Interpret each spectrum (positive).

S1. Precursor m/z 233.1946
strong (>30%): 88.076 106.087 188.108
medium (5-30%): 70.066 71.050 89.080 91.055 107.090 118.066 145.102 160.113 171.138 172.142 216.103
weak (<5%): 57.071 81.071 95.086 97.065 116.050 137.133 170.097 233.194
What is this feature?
Composition C12H26NO3+; not identified further. The selected precursor is its M+1 isotope peak. It comes off at 739 s.

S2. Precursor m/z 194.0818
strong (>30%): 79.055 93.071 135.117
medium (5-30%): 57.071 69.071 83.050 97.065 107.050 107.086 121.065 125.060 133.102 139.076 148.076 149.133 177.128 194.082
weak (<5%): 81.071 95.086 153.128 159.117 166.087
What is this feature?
Tentative composition C10H12NO3+. It comes off at 749 s.
Fragment ions: 194.082 precursor | 148.076 C9H10NO+ (CH2O2 lost) | 139.076 C8H11O2+ (C2HNO lost) | 125.060 C7H9O2+ (C3H3NO lost) | 121.065 C8H9O+ (C2H3NO2 lost) | 107.086 C8H11+ (C2HNO3 lost) | 107.050 C7H7O+ (C3H5NO2 lost) | 97.065 C6H9O+ (C4H3NO2 lost) | 93.071 C7H9+ | 83.050 C5H7O+ | 81.071 C6H9+ | 79.055 C6H7+ | 69.071 C5H9+ | 57.071 C4H9+

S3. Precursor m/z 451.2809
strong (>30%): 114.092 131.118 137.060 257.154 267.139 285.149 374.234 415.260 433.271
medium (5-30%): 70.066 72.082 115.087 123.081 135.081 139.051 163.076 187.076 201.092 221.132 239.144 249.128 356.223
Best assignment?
Ion C24H39N2O6+, likely [M+H]+ of C24H38N2O6; structure open. It comes off at 704 s.
Fragment ions: 433.271 C24H37N2O5+ (H2O lost) | 415.260 C24H35N2O4+ (2 H2O lost) | 374.234 C22H32NO4+ (C2H7NO2 lost) | 356.223 C22H30NO3+ (C2H9NO3 lost) | 257.154 C17H21O2+ | 239.144 C17H19O+ | 201.092 C13H13O2+ | 187.076 C12H11O2+ | 163.076 C10H11O2+ | 139.051 C6H7N2O2+ | 137.060 C8H9O2+ | 135.081 C9H11O+ | 131.118 C6H15N2O+ | 123.081 C8H11O+ | 115.087 C5H11N2O+ | 114.092 C6H12NO+ | 72.082 C4H10N+ | 70.066 C4H8N+

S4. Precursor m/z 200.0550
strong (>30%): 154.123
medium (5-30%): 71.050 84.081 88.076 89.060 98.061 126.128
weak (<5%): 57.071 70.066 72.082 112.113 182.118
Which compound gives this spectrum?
By mass alone: 98.061 C5H8NO+, 89.060 C4H9O2+, 88.076 C4H10NO+, 71.050 C4H7O+. It comes off at 691 s.

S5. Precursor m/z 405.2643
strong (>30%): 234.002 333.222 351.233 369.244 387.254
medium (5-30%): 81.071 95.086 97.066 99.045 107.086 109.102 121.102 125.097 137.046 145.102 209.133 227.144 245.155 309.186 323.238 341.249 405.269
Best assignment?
Ion C24H37O5+, likely [M+H]+ of C24H36O5; structure open. It comes off at 793 s.
Possible structures for C24H36O5 [M+H]+ (probability): 12alpha-hydroxy-3,7-diketocholanic acid, CC(CCC(=O)O)C1CCC2C3C(=O)CC4CC(=O)CCC4(C)C3CC(O)C12C (0.15) | 3alpha,12alpha-Dihydroxy-6-oxo-5beta-chol-7-en-24-oic Acid, CC(CCC(=O)O)C1CCC2C3=CC(=O)C4CC(O)CCC4(C)C3CC(O)C21C (0.09) | 6,7-diketolithocholic acid, CC(CCC(=O)O)C1CCC2C3C(=O)C(=O)C4CC(O)CCC4(C)C3CCC12C (0.04) | 3alpha-Hydroxy-1,7-dioxo-5beta-cholan-24-oic Acid, CC(CCC(=O)O)C1CCC2C3C(=O)CC4CC(O)CC(=O)C4(C)C3CCC12C (0.04) | 2beta,3beta-Dihydroxy-6-oxo-5alpha-chol-7-en-24-oic acid, CC(CCC(=O)O)C1CCC2C3=CC(=O)C4CC(O)C(O)CC4(C)C3CCC21C (0.03) | something else (0.65)
Fragment ions: 405.269 precursor | 387.254 C24H35O4+ (H2O lost) | 369.244 C24H33O3+ (2 H2O lost) | 351.233 C24H31O2+ (3 H2O lost) | 341.249 C23H33O2+ (CH2O2 + H2O lost) | 333.222 C24H29O+ (H8O4 lost) | 323.238 C23H31O+ (CH6O4 lost) | 309.186 C21H25O2+ (C3H12O3 lost) | 245.155 C16H21O2+ | 227.144 C16H19O+ | 209.133 C16H17+ | 145.102 C11H13+ | 125.097 C8H13O+ | 121.102 C9H13+ | 109.102 C8H13+ | 107.086 C8H11+ | 99.045 C5H7O2+ | 97.066 C6H9O+ | 95.086 C7H11+ | 81.071 C6H9+

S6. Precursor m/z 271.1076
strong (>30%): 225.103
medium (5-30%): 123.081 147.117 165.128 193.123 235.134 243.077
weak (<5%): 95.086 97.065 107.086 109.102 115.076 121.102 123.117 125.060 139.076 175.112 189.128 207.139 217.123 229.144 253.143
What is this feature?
Ion C15H15N2O3+, likely [M+H]+ of C15H14N2O3; structure open. It comes off at 718 s.
Fragment ions: 243.077 C13H11N2O3+ (C2H4 lost) | 225.103 C14H13N2O+ (CH2O2 lost) | 175.112 C12H15O+ (C3N2O2 lost) | 123.081 C8H11O+ | 97.065 C6H9O+

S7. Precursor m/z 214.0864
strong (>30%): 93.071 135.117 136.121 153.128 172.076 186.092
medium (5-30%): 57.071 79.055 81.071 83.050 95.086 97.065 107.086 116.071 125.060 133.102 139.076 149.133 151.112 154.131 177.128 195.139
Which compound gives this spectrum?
Composition C13H12NO2+; not identified further. This ion alone may not settle the call. It comes off at 751 s.

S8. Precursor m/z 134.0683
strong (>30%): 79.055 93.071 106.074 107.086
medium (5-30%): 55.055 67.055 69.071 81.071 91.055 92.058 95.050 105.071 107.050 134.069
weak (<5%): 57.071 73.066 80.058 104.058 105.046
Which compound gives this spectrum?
Composition C9H9O+; not identified further. The selected precursor is its M+1 isotope peak. It comes off at 751 s.

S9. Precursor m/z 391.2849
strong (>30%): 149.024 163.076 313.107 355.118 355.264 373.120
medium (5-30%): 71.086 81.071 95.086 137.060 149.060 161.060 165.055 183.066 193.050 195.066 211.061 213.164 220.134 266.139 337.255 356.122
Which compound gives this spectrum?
Composition C24H39O4+; not identified further. Likely class: Steroids and steroid derivatives. It comes off at 718 s.
Fragment ions: 355.264 C24H35O2+ (2 H2O lost) | 337.255 C24H33O+ (3 H2O lost) | 213.164 C16H21+ | 195.066 C10H11O4+ | 193.050 C10H9O4+ | 183.066 C9H11O4+ | 165.055 C9H9O3+ | 163.076 C10H11O2+ | 161.060 C10H9O2+ | 149.060 C9H9O2+ | 149.024 C8H5O3+ | 137.060 C8H9O2+ | 95.086 C7H11+ | 81.071 C6H9+ | 71.086 C5H11+

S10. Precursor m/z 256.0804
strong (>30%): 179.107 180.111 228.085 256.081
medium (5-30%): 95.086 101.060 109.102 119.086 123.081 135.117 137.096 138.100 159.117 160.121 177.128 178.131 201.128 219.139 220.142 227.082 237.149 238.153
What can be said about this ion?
Precursor loses CO to 228.085. By mass alone: 101.060 C5H9O2+, 95.086 C7H11+. It comes off at 813 s.

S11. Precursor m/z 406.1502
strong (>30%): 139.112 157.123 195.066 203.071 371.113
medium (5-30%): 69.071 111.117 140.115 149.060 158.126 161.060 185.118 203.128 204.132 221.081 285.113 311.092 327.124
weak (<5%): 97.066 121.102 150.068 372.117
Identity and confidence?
Ion C20H24NO8+, likely [M+NH4]+ of C20H20O8; structure open. It comes off at 717 s.
Fragment ions: 371.113 C20H19O7+ (H2O + NH3 lost) | 327.124 C19H19O5+ (CH5NO3 lost) | 311.092 C18H15O5+ (C2H9NO3 lost) | 285.113 C17H17O4+ | 221.081 C12H13O4+ | 203.128 C10H19O4+ | 203.071 C12H11O3+ | 195.066 C10H11O4+ | 185.118 C10H17O3+ | 161.060 C10H9O2+ | 157.123 C9H17O2+ | 149.060 C9H9O2+ | 139.112 C9H15O+ | 111.117 C8H15+ | 69.071 C5H9+

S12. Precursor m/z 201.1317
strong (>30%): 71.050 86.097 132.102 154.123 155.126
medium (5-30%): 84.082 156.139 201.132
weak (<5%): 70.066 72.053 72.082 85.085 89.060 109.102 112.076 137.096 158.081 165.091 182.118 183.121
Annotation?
Composition C10H18NO3+; not identified further. The selected precursor is its M+1 isotope peak. It comes off at 708 s.

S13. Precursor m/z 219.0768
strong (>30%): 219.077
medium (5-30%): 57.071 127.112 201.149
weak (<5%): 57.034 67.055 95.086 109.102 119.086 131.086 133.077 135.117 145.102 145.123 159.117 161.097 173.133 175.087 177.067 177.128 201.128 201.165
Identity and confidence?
Tentative composition C11H11N2O3+. It comes off at 811 s.

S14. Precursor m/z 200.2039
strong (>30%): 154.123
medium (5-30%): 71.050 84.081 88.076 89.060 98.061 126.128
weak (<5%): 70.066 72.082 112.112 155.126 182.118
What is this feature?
No confident match or formula. It comes off at 691 s.

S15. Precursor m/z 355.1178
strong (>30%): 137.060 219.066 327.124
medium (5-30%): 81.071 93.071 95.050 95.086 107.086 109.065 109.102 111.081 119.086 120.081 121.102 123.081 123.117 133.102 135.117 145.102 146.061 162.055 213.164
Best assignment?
Precursor loses CO to 327.124. By mass alone: 145.102 C11H13+, 135.117 C10H15+, 133.102 C10H13+, 123.117 C9H15+, 123.081 C8H11O+, 121.102 C9H13+, 120.081 C8H10N+, 119.086 C9H11+, 111.081 C7H11O+, 109.102 C8H13+, 107.086 C8H11+, 95.086 C7H11+, 95.050 C6H7O+, 93.071 C7H9+, 81.071 C6H9+. Commonly read as 120.081 (phenylalanine immonium), though other structures fit. It comes off at 687 s.

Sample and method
Sample origin: Mus musculus
Instrument: Q-Exactive
Study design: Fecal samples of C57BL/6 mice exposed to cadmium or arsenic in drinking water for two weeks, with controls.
This injection: method: nanoLC Q-Exactive positive DDA; medium: drinking water; strain: C57BL/6; material: feces; time: 2 weeks exposure
Title: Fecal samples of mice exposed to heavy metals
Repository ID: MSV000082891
